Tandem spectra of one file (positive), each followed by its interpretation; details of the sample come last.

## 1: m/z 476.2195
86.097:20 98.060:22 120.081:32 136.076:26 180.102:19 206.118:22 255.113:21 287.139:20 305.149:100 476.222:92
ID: Small ions: 136.076 C8H10NO+, 120.081 C8H10N+, 98.060 C5H8NO+, 86.097 C5H12N+. Commonly read as 136.076 (tyrosine immonium), 120.081 (phenylalanine immonium), 86.097 (leucine or isoleucine immonium), though other structures fit. Formula: undetermined. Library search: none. tR 2.4 min.

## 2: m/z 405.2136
86.096:15[C5H12N+] 115.050:24[C4H7N2O2+] 120.081:12[C8H10N+] 132.081:24[C9H10N+] 159.092:10[C10H11N2+] 166.048:100[C6H6N4O2+•] 167.051:14 187.087:28[C11H11N2O+] 246.124:34[C13H16N3O2+] 274.118:24[C14H16N3O3+]
ID: Ion C20H29N4O5+, likely [M+H]+ of C20H28N4O5; structure open. Class: Carboxylic acids and derivatives. Estimated probability 0.95. tR 2.2 min.
Candidates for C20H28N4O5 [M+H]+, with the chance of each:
- CCC(C)C(NC(=O)C(Cc1c[nH]c2ccccc12)NC(=O)C(N)CO)C(=O)O, p=0.22
- CC(C)CC(NC(=O)C(Cc1c[nH]c2ccccc12)NC(=O)C(N)CO)C(=O)O, p=0.09
- not listed, p=0.69

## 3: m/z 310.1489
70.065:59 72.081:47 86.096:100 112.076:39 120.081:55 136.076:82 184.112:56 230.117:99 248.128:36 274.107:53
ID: Small ions: 136.076 C8H10NO+, 120.081 C8H10N+, 112.076 C6H10NO+, 86.096 C5H12N+, 72.081 C4H10N+, 70.065 C4H8N+. Commonly read as 136.076 (tyrosine immonium), 120.081 (phenylalanine immonium), 86.096 (leucine or isoleucine immonium), though other structures fit. Formula: undetermined. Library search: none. tR 2.1 min.

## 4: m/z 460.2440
86.097:43[C5H12N+] 216.102:19[C13H14NO2+] 291.170:59[C16H23N2O3+] 304.141:65[C16H20N2O4+•] 319.129:37[C16H19N2O5+] 334.152:25[C17H22N2O5+•] 335.159:100[C17H23N2O5+] 384.228:25[C22H30N3O3+ (C2H4O3 lost)] 428.218:27[C23H30N3O5+ (CH4O lost)] 460.244:82[C24H34N3O6+ (precursor)]
ID: Tentative composition C24H34N3O6+. Estimated probability 0.53. tR 2.3 min.

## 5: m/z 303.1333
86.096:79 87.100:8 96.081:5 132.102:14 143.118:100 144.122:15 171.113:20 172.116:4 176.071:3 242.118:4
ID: Ion C16H19N2O4+, likely [M+H]+ of C16H18N2O4; structure open. tR 2.0 min.

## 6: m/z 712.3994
70.065:92[C4H8N+] 86.096:78[C5H12N+] 127.087:34[C6H11N2O+] 155.082:100[C7H11N2O2+] 212.103:68[C9H14N3O3+] 297.192:77 325.186:38 471.257:42 509.307:27 528.278:54
ID: [M+H]+ of C31H53N9O10; probably Gplgiagq, CCC(C)C(NC(=O)CNC(=O)C(CC(C)C)NC(=O)C1CCCN1C(=O)CN)C(=O)NC(C)C(=O)NCC(=O)NC(CCC(N)=O)C(=O)O or a near isomer. Estimated probability 0.82. tR 1.8 min.
Candidates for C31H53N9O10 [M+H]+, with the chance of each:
- Gplgiagq, CCC(C)C(NC(=O)CNC(=O)C(CC(C)C)NC(=O)C1CCCN1C(=O)CN)C(=O)NC(C)C(=O)NCC(=O)NC(CCC(N)=O)C(=O)O, p=0.82
- not listed, p=0.18

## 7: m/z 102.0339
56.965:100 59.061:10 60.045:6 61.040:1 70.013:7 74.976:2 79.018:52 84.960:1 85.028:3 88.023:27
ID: Formula: undetermined. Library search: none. tR 1.6 min.

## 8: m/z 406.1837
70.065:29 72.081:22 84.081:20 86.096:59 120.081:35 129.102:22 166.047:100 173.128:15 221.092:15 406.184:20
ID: Small ions: 120.081 C8H10N+, 86.096 C5H12N+, 84.081 C5H10N+, 72.081 C4H10N+, 70.065 C4H8N+. Commonly read as 120.081 (phenylalanine immonium), 86.096 (leucine or isoleucine immonium), 84.081 (lysine or pipecolate immonium), though other structures fit. Formula: undetermined. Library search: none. tR 1.9 min.

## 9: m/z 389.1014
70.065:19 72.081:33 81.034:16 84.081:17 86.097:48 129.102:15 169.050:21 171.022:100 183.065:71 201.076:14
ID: Small ions: 129.102 C6H13N2O+, 86.097 C5H12N+, 84.081 C5H10N+, 81.034 C5H5O+, 72.081 C4H10N+, 70.065 C4H8N+. Commonly read as 86.097 (leucine or isoleucine immonium), 84.081 (lysine or pipecolate immonium), 70.065 (proline immonium), though other structures fit. Formula candidates: C15H21N2O8S+ 0.44. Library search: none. tR 1.6 min.

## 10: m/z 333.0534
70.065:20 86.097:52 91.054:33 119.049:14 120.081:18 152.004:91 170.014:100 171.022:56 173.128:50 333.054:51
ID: Formula candidates: C15H13N2O5S+ 0.85. The first would be C15H12N2O5S as [M+H]+. Assuming C15H13N2O5S+: assigned ions: 119.049 C8H7O+, 91.054 C7H7+. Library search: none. tR 2.0 min.

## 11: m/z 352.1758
70.065:8[C4H8N+] 72.081:5[C4H10N+] 82.065:10[C5H8N+] 86.096:14[C5H12N+] 120.081:6[C8H10N+] 128.071:100[C6H10NO2+] 138.091:7[C8H12NO+] 164.071:8[C9H10NO2+] 170.118:6[C9H16NO2+] 196.097:10[C10H14NO3+]
ID: Tentative composition C18H26NO6+. A better scan would help confirm this. Estimated probability 0.64. tR 2.2 min.

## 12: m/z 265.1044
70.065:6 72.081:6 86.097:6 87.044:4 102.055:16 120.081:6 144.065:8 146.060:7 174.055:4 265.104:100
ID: Small ions: 144.065 C6H10NO3+, 120.081 C8H10N+, 102.055 C4H8NO2+, 87.044 C4H7O2+, 86.097 C5H12N+, 72.081 C4H10N+, 70.065 C4H8N+. Commonly read as 120.081 (phenylalanine immonium), 86.097 (leucine or isoleucine immonium), 70.065 (proline immonium), though other structures fit. Formula: undetermined. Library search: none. tR 2.3 min.

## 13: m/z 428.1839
70.065:41[C4H8N+] 72.081:25[C4H10N+] 84.081:32[C5H10N+] 86.097:61[C5H12N+] 120.081:100[C8H10N+] 129.102:40[C6H13N2O+] 168.102:23[C9H14NO2+] 273.123:45[C15H17N2O3+] 303.100:47[C12H19N2O5S+] 428.183:76[C19H30N3O6S+ (precursor)]
ID: Tentative composition C19H30N3O6S+. This ion alone may not settle the call. Estimated probability 0.57. tR 2.2 min.

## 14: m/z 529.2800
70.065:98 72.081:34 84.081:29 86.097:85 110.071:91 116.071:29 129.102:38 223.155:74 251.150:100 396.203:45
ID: Small ions: 129.102 C6H13N2O+, 116.071 C5H10NO2+, 110.071 C5H8N3+, 86.097 C5H12N+, 84.081 C5H10N+, 72.081 C4H10N+, 70.065 C4H8N+. Commonly read as 110.071 (histidine immonium), 86.097 (leucine or isoleucine immonium), 84.081 (lysine or pipecolate immonium), though other structures fit. Formula candidates: C23H41N6O6S+ 0.09. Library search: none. tR 1.7 min.

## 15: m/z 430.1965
70.065:15[C4H8N+] 72.081:12[C4H10N+] 74.060:9[C3H8NO+] 86.096:47[C5H12N+] 101.071:19[C4H9N2O+] 120.081:11[C8H10N+] 136.076:36[C8H10NO+] 192.102:11[C11H14NO2+] 237.123:100[C12H17N2O3+] 265.118:13[C13H17N2O4+]
ID: [M+H]+ of C22H27N3O6; probably Thr-Tyr-Phe, CC(O)C(N)C(=O)NC(Cc1ccc(O)cc1)C(=O)NC(Cc1ccccc1)C(=O)O or a near isomer. Estimated probability 0.72. tR 1.9 min.
Candidates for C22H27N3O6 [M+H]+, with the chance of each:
- Thr-Tyr-Phe, CC(O)C(N)C(=O)NC(Cc1ccc(O)cc1)C(=O)NC(Cc1ccccc1)C(=O)O, p=0.72
- not listed, p=0.28

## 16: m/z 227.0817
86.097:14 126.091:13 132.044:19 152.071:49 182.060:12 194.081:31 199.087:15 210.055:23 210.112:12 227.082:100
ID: Tentative composition C13H11N2O2+. A better scan would help confirm this. tR 2.1 min.

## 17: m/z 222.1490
57.070:3 73.029:5[C3H5O2+] 86.097:100[C5H12N+] 87.100:2 105.070:5[C8H9+] 120.081:7[C8H10N+] 121.065:4[C8H9O+] 131.049:3 134.096:15[C9H12N+ (C4H8O2 lost)] 222.149:47[C13H20NO2+ (precursor)]
ID: Composition C13H20NO2+; not identified further. A better scan would help confirm this. Estimated probability 0.93. tR 1.8 min.

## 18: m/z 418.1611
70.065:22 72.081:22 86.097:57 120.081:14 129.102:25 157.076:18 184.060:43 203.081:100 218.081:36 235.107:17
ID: Small ions: 157.076 C10H9N2+, 129.102 C6H13N2O+, 120.081 C8H10N+, 86.097 C5H12N+, 72.081 C4H10N+, 70.065 C4H8N+. Commonly read as 86.097 (leucine or isoleucine immonium), 70.065 (proline immonium), though other structures fit. Formula candidates: C20H24N3O7+ 0.20. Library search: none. tR 1.9 min.

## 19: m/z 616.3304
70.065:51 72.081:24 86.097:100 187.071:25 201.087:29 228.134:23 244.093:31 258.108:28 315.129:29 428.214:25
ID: Small ions: 86.097 C5H12N+, 72.081 C4H10N+, 70.065 C4H8N+. Commonly read as 86.097 (leucine or isoleucine immonium), 70.065 (proline immonium), though other structures fit. Formula: undetermined. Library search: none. tR 1.7 min.

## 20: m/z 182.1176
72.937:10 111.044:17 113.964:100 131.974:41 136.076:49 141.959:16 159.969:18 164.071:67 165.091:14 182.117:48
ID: Tentative composition C10H16NO2+. A better scan would help confirm this. Some main peaks are unassigned, so the spectrum may be mixed. tR 2.1 min.

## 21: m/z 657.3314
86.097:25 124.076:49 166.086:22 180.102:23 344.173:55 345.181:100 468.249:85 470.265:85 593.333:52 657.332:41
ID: Small ions: 124.076 C7H10NO+, 86.097 C5H12N+. Commonly read as 86.097 (leucine or isoleucine immonium), though other structures fit. Formula: undetermined. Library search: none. tR 2.4 min.

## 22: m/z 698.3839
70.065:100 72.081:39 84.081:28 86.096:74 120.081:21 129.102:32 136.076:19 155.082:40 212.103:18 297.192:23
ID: Small ions: 155.082 C7H11N2O2+, 136.076 C8H10NO+, 129.102 C6H13N2O+, 120.081 C8H10N+, 86.096 C5H12N+, 84.081 C5H10N+, 72.081 C4H10N+, 70.065 C4H8N+. Commonly read as 136.076 (tyrosine immonium), 120.081 (phenylalanine immonium), 86.096 (leucine or isoleucine immonium), though other structures fit. Formula candidates: C34H56N3O12+ 0.16. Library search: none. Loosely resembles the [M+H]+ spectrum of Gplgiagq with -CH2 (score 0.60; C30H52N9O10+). tR 1.8 min.

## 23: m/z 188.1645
69.070:55[C5H9+] 74.024:20[C2H4NO2+] 84.081:14[C5H10N+] 86.097:43[C5H12N+] 100.112:81[C6H14N+ (C4H8O2 lost)] 129.102:14 142.086:28 146.060:12 157.076:13 188.164:100[C10H22NO2+ (precursor)]
ID: Ion C10H22NO2+, likely [M+H]+ of C10H21NO2; structure open. Class: Carboxylic acids and derivatives. Estimated probability 0.82. tR 1.5 min.

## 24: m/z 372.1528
70.065:5[C4H8N+] 86.096:20[C5H12N+] 154.047:25[C5H9NNaO3+] 188.068:11[C9H11NNaO2+] 242.150:4[C11H20N3O3+] 255.110:10[C13H16N2NaO2+] 283.105:4[C14H16N2NaO3+ (C3H7NO2 lost)] 301.115:88[C14H18N2NaO4+ (C3H5NO lost)] 302.118:7 372.153:100[C17H23N3NaO5+ (precursor)]
ID: Tentative composition C17H23N3NaO5+. This ion alone may not settle the call. Estimated probability 0.66. tR 2.0 min.

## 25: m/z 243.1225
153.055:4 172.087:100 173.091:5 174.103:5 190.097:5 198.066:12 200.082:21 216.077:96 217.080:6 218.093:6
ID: Composition C12H19O5+; not identified further. A better scan would help confirm this. tR 2.3 min.

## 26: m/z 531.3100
70.065:45[C4H8N+] 72.081:32[C4H10N+] 74.060:17[C3H8NO+] 86.097:100[C5H12N+] 143.118:24[C7H15N2O+] 159.077:26[C6H11N2O3+] 201.123:15[C9H17N2O3+] 287.134:17[C11H19N4O5+] 372.224:20[C16H30N5O5+] 400.219:17[C17H30N5O6+]
ID: Tentative composition C23H43N6O8+. The call may need more than this one scan. Estimated probability 0.52. tR 2.0 min.

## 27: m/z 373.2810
70.065:13[C4H8N+] 72.081:19[C4H10N+] 84.081:44[C5H10N+] 86.097:100[C5H12N+] 120.081:9[C8H10N+] 129.102:55[C6H13N2O+] 199.181:24[C11H23N2O+] 203.082:8[C11H11N2O2+] 227.176:10[C12H23N2O2+] 373.281:13[C18H37N4O4+ (precursor)]
ID: Tentatively Leu-Lys-Leu, CC(C)CC(N)C(=O)NC(CCCCN)C(=O)NC(CC(C)C)C(=O)O or a related isomer (C18H36N4O4, [M+H]+). Estimated probability 0.51. tR 1.5 min.

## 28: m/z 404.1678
70.065:48[C4H8N+] 72.081:57[C4H10N+] 84.081:17[C5H10N+] 86.097:100[C5H12N+] 120.081:44[C8H10N+] 126.091:35[C7H12NO+] 132.102:14[C6H14NO2+] 166.048:77[C6H9NNaO3+] 166.086:18[C9H12NO2+] 280.115:21[C12H19NNaO5+]
ID: Tentative composition C19H27NNaO7+. This ion alone may not settle the call. Estimated probability 0.75. tR 2.3 min.

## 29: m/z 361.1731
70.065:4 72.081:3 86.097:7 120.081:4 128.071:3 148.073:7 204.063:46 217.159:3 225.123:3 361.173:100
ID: Small ions: 128.071 C6H10NO2+, 120.081 C8H10N+, 86.097 C5H12N+, 72.081 C4H10N+, 70.065 C4H8N+. Commonly read as 86.097 (leucine or isoleucine immonium), though other structures fit. Formula: undetermined. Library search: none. tR 2.4 min.

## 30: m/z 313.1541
70.065:38[C4H8N+] 72.081:21[C4H10N+] 73.029:10[C3H5O2+] 84.081:12[C5H10N+] 86.097:45[C5H12N+] 110.071:10 120.081:100[C8H10N+] 128.071:11[C6H10NO2+] 132.081:10[C9H10N+] 243.112:10[C14H15N2O2+ (C4H6O lost)]
ID: [M+H]+ of C18H20N2O3; probably Phe-Phe, NC(Cc1ccccc1)C(=O)NC(Cc1ccccc1)C(=O)O or a near isomer. Class: Carboxylic acids and derivatives. Estimated probability 0.81. tR 2.1 min.
Candidates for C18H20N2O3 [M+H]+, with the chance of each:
- Phe-Phe, NC(Cc1ccccc1)C(=O)NC(Cc1ccccc1)C(=O)O, p=0.81
- not listed, p=0.19

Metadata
Source given for the study: environmental samples
MS platform: Q Exactive
Preparation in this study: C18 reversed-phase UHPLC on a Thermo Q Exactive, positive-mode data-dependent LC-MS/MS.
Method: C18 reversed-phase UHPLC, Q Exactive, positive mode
Title: EMP 500 Metabolomics
Keywords: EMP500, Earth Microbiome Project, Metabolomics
